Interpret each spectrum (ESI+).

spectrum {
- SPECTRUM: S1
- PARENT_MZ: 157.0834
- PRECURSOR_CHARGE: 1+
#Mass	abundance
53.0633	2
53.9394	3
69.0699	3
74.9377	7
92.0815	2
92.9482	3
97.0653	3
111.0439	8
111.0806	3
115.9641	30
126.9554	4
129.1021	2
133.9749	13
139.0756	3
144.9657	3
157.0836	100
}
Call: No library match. No confident formula. Low-mass fragments fit 111.0439 C6H7O2+. Retention time: 7.8 min.

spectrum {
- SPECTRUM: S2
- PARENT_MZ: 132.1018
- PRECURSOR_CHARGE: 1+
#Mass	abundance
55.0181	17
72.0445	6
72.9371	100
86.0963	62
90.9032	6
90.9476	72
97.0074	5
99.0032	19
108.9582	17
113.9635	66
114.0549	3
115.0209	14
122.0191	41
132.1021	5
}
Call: Ion formula C6H14NO2+; adduct and structure open. Some main peaks are unassigned, so the spectrum may be mixed. Retention time: 7.9 min.

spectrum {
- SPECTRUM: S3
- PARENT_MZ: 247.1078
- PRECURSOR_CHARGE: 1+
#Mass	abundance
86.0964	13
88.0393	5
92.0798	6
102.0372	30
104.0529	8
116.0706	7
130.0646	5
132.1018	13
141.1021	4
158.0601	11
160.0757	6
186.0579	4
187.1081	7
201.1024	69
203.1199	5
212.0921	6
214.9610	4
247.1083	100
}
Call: Tentative composition C13H15N2O3+. (p = 0.79). Retention time: 7.6 min.
Assigned peaks: 247.1083 C13H15N2O3+ precursor; 201.1024 C12H13N2O+ (loss of CH2O2); 160.0757 C10H10NO+ (loss of C3H5NO2); 158.0601 C10H8NO+ (loss of C3H7NO2); 130.0646 C9H8N+; 116.0706 C5H10NO2+; 88.0393 C3H6NO2+

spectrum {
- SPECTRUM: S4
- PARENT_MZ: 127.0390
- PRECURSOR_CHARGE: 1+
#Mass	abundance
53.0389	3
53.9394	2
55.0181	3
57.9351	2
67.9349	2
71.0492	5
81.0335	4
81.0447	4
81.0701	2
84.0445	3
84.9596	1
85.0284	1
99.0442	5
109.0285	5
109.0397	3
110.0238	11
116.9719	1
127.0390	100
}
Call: Ion formula C6H7O3+; adduct and structure open. Retention time: 7.8 min.

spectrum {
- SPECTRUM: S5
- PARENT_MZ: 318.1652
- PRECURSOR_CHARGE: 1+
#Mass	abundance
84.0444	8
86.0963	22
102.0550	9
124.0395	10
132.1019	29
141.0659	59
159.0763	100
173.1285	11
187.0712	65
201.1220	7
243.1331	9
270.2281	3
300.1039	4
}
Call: Tentatively Gly-Glu-Leu, CC(C)CC(NC(=O)C(CCC(=O)O)NC(=O)CN)C(=O)O or a related isomer (C13H23N3O6, [M+H]+). (p = 0.51). Retention time: 7.9 min.
Assigned peaks: 243.1331 C11H19N2O4+ (loss of C2H5NO2); 187.0712 C7H11N2O4+; 173.1285 C8H17N2O2+; 159.0763 C6H11N2O3+; 141.0659 C6H9N2O2+; 132.1019 C6H14NO2+; 124.0395 C6H6NO2+; 102.0550 C4H8NO2+; 86.0963 C5H12N+; 84.0444 C4H6NO+
Possible structures for C13H23N3O6 [M+H]+ (probability): Gly-Glu-Leu, CC(C)CC(NC(=O)C(CCC(=O)O)NC(=O)CN)C(=O)O, p=33%; Gly-Glu-Ile, CCC(C)C(NC(=O)C(CCC(=O)O)NC(=O)CN)C(=O)O, p=9%; something else, p=58%

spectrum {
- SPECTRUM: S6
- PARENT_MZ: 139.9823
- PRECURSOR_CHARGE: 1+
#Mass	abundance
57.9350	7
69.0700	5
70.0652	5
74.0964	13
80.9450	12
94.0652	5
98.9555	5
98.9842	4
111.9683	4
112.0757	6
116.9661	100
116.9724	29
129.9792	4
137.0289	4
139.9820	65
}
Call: Reads as inorganic or metal-containing ion. A better scan would help confirm this. (p = 0.78). Retention time: 7.5 min.

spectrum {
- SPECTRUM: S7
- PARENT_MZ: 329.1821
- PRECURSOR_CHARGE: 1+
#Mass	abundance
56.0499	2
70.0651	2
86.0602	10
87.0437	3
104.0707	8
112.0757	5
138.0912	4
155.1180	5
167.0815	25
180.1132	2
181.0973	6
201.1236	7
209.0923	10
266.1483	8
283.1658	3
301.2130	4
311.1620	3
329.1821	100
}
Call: Tentative composition C14H25N4O5+. (p = 0.70). Retention time: 7.7 min.
Assigned peaks: 329.1821 C14H25N4O5+ precursor; 209.0923 C10H13N2O3+; 201.1236 C9H17N2O3+; 181.0973 C9H13N2O2+; 180.1132 C9H14N3O+; 167.0815 C8H11N2O2+; 155.1180 C8H15N2O+; 138.0912 C8H12NO+; 112.0757 C6H10NO+; 104.0707 C4H10NO2+; 87.0437 C4H7O2+; 86.0602 C4H8NO+; 70.0651 C4H8N+; 56.0499 C3H6N+

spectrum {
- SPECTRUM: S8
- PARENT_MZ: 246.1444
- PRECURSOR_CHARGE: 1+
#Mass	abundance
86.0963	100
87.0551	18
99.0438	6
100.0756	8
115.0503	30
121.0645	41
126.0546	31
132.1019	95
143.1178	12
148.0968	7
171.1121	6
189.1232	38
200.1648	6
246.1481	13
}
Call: Tentatively Gly-Gly-Leu, CC(C)CC(NC(=O)CNC(=O)CN)C(=O)O or a related isomer (C10H19N3O4, [M+H]+). (p = 0.59). Retention time: 7.8 min.
Assigned peaks: 189.1232 C8H17N2O3+ (loss of C2H3NO); 171.1121 C8H15N2O2+ (loss of C2H5NO2); 148.0968 C6H14NO3+ (loss of C4H6N2O); 143.1178 C7H15N2O+; 132.1019 C6H14NO2+; 126.0546 C6H8NO2+; 121.0645 C8H9O+; 115.0503 C4H7N2O2+; 100.0756 C5H10NO+; 99.0438 C5H7O2+; 87.0551 C3H7N2O+; 86.0963 C5H12N+
Possible structures for C10H19N3O4 [M+H]+ (probability): Gly-Gly-Leu, CC(C)CC(NC(=O)CNC(=O)CN)C(=O)O, p=59%; Gly-Gly-Ile, CCC(C)C(NC(=O)CNC(=O)CN)C(=O)O, p=4%; something else, p=37%

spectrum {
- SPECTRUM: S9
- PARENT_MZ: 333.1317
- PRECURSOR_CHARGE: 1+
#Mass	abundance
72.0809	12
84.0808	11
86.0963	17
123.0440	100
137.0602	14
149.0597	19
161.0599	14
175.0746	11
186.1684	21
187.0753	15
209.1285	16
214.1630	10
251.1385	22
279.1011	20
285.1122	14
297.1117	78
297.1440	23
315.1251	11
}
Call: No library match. No confident formula. Losses from the precursor: 2 H2O to 297.1117, 3 H2O to 279.1011. Low-mass fragments fit 137.0602 C8H9O2+, 123.0440 C7H7O2+, 86.0963 C5H12N+, 84.0808 C5H10N+, 72.0809 C4H10N+. Often a marker: 86.0963 (leucine or isoleucine immonium); isomers are possible. Retention time: 7.8 min.

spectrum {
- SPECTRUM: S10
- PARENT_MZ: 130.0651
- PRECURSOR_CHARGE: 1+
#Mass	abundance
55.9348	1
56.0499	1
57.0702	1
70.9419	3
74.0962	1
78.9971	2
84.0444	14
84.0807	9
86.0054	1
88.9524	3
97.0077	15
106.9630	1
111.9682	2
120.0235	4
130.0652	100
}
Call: Tentative composition C9H8N+. Retention time: 7.8 min.

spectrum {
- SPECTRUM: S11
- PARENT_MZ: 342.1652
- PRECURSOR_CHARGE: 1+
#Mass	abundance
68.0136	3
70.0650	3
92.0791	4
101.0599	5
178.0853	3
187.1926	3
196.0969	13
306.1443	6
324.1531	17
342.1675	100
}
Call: Tentative composition C15H24N3O6+. A better scan would help confirm this. (p = 0.74). Retention time: 7.5 min.
Assigned peaks: 342.1675 C15H24N3O6+ precursor; 306.1443 C15H20N3O4+ (loss of 2 H2O); 196.0969 C10H14NO3+; 178.0853 C10H12NO2+; 101.0599 C5H9O2+; 70.0650 C4H8N+; 68.0136 C3H2NO+

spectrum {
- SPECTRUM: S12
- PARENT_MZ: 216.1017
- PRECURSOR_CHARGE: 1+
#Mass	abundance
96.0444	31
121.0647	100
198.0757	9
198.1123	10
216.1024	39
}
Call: Tentative composition C13H14NO2+. (p = 0.88). Retention time: 7.8 min.
Assigned peaks: 216.1024 C13H14NO2+ precursor; 121.0647 C8H9O+ (loss of C5H5NO); 96.0444 C5H6NO+

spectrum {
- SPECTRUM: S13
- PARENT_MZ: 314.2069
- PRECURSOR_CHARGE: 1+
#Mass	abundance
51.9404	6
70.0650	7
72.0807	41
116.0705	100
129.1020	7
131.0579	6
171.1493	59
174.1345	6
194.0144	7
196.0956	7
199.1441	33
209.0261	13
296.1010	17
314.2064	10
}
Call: Tentatively Val-Val-Pro, CC(C)C(N)C(=O)NC(C(=O)N1CCCC1C(=O)O)C(C)C or a related isomer (C15H27N3O4, [M+H]+). Likely class: Carboxylic acids and derivatives. (p = 0.59). Retention time: 7.9 min.
Assigned peaks: 314.2064 C15H28N3O4+ precursor; 199.1441 C10H19N2O2+; 171.1493 C9H19N2O+; 129.1020 C6H13N2O+; 116.0705 C5H10NO2+; 72.0807 C4H10N+; 70.0650 C4H8N+
Possible structures for C15H27N3O4 [M+H]+ (probability): Val-Val-Pro, CC(C)C(N)C(=O)NC(C(=O)N1CCCC1C(=O)O)C(C)C, p=59%; something else, p=41%

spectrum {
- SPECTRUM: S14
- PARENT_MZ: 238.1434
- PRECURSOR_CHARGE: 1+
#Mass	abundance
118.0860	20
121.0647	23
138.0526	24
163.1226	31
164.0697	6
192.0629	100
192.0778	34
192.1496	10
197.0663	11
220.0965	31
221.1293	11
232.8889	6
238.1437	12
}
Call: Tentative composition C13H20NO3+. This spectrum alone may not be enough to confirm it. Retention time: 7.8 min.

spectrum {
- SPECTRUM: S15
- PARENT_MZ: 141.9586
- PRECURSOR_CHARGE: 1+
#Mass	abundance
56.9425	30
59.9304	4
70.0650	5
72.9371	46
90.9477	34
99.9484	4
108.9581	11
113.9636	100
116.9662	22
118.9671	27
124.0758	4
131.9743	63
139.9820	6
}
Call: Reads as inorganic or metal-containing ion. (p = 0.80). Retention time: 7.8 min.

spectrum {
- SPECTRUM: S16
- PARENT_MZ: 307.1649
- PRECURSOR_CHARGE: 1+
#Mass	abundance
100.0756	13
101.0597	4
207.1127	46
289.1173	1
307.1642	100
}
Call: Tentative composition C16H23N2O4+. This spectrum alone may not be enough to confirm it. (p = 0.62). Retention time: 7.8 min.
Assigned peaks: 307.1642 C16H23N2O4+ precursor; 207.1127 C11H15N2O2+; 101.0597 C5H9O2+; 100.0756 C5H10NO+

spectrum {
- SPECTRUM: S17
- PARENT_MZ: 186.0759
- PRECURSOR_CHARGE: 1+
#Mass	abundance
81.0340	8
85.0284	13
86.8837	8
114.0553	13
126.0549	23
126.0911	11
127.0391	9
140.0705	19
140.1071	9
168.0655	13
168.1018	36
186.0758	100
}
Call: Ion formula C8H12NO4+; adduct and structure open. (p = 0.99). Retention time: 7.8 min.
Assigned peaks: 186.0758 C8H12NO4+ precursor; 168.0655 C8H10NO3+ (loss of H2O); 140.0705 C7H10NO2+ (loss of CH2O2); 127.0391 C6H7O3+ (loss of C2H5NO); 126.0549 C6H8NO2+ (loss of C2H4O2); 114.0553 C5H8NO2+ (loss of C3H4O2); 85.0284 C4H5O2+; 81.0340 C5H5O+

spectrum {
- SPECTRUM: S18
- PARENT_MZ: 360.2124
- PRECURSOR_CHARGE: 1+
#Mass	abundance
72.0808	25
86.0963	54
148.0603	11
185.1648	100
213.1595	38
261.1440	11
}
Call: Tentatively Ile-Val-Glu, CCC(C)C(N)C(=O)NC(C(=O)NC(CCC(=O)O)C(=O)O)C(C)C or a related isomer (C16H29N3O6, [M+H]+). (p = 0.51). Retention time: 7.5 min.
Assigned peaks: 261.1440 C11H21N2O5+ (loss of C5H9NO); 213.1595 C11H21N2O2+; 185.1648 C10H21N2O+; 148.0603 C5H10NO4+; 86.0963 C5H12N+; 72.0808 C4H10N+
Possible structures for C16H29N3O6 [M+H]+ (probability): Leu-Val-Glu, CC(C)CC(N)C(=O)NC(C(=O)NC(CCC(=O)O)C(=O)O)C(C)C, p=18%; Ile-Val-Glu, CCC(C)C(N)C(=O)NC(C(=O)NC(CCC(=O)O)C(=O)O)C(C)C, p=9%; Val-Leu-Glu, CC(C)CC(NC(=O)C(N)C(C)C)C(=O)NC(CCC(=O)O)C(=O)O, p=4%; something else, p=69%

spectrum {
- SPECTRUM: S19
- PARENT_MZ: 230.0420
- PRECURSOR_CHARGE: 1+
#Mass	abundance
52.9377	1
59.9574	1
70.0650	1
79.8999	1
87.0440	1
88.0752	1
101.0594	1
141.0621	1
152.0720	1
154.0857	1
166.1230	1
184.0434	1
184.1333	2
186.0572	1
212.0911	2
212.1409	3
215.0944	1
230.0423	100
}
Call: Tentative composition C10H9NNaO4+. This ion alone may not settle the call. Retention time: 7.7 min.

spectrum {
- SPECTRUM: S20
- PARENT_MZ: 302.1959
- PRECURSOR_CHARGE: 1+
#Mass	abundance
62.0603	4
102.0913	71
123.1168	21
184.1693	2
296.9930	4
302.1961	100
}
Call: [M+H]+ of C15H27NO5; best candidate, uncertain: CC1(C)CC(OC(=O)CCC(=O)O)CC(C)(C)N1CCO. (p = 0.65). Retention time: 7.7 min.
Assigned peaks: 302.1961 C15H28NO5+ precursor; 123.1168 C9H15+; 102.0913 C5H12NO+; 62.0603 C2H8NO+
Possible structures for C15H27NO5 [M+H]+ (probability): CC1(C)CC(OC(=O)CCC(=O)O)CC(C)(C)N1CCO, p=65%; CC1(C)CC(O)CC(C)(C)N1CCOC(=O)CCC(=O)O, p=5%; CCON1C(C)(C)CC(OC(=O)CCC(=O)O)CC1(C)C, p=4%; CC(O)N1C(C)(C)CC(OC(=O)CCC(=O)O)CC1(C)C, p=3%; something else, p=23%

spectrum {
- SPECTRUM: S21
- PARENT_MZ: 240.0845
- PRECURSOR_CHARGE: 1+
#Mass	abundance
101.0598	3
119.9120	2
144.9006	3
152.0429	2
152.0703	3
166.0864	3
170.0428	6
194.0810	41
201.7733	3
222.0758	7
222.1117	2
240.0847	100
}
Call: Tentative composition C9H15NNaO5+. This ion alone may not settle the call. Retention time: 7.9 min.

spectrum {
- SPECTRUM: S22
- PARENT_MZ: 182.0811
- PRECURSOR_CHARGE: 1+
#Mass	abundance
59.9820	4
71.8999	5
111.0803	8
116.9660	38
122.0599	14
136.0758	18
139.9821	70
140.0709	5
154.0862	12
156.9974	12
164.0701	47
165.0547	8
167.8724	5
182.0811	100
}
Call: Tentative composition C9H12NO3+. Retention time: 7.9 min.

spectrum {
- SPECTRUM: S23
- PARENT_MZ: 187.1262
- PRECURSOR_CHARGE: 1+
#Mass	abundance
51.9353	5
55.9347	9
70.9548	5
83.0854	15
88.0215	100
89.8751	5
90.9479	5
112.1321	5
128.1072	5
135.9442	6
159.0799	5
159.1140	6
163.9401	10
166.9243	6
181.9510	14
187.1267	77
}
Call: [M+H]+ of C9H18N2S; best candidate, uncertain: 3-cyclohexyl-1,1-dimethylthiourea, CN(C)C(=S)NC1CCCCC1. A better scan would help confirm this. (p = 0.53). Retention time: 7.5 min.
Assigned peaks: 187.1267 C9H19N2S+ precursor; 88.0215 C3H6NS+ (loss of C6H13N); 83.0854 C6H11+
Possible structures for C9H18N2S [M+H]+ (probability): 3-cyclohexyl-1,1-dimethylthiourea, CN(C)C(=S)NC1CCCCC1, p=53%; something else, p=47%

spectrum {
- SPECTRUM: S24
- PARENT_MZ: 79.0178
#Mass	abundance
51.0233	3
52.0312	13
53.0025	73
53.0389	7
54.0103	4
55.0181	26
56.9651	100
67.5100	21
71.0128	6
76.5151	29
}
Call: Ion formula C5H3O+; adduct and structure open. May be an in-source fragment. Retention time: 7.9 min.

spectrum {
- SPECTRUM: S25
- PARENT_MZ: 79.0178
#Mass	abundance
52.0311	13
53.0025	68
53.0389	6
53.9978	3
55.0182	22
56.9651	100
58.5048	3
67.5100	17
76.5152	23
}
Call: Ion formula C5H3O+; adduct and structure open. May be an in-source fragment. Retention time: 7.5 min.

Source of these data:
Sample origin: Homo sapiens
Sample metadata: treatment: vegan diet; extract: lyophilized; method: LC-MS/MS positive, data-dependent MS2 setting IE0; material: stool
Project: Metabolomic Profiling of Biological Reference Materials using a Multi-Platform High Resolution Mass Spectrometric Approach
Keywords: Metabolomics, Biofluid
Repository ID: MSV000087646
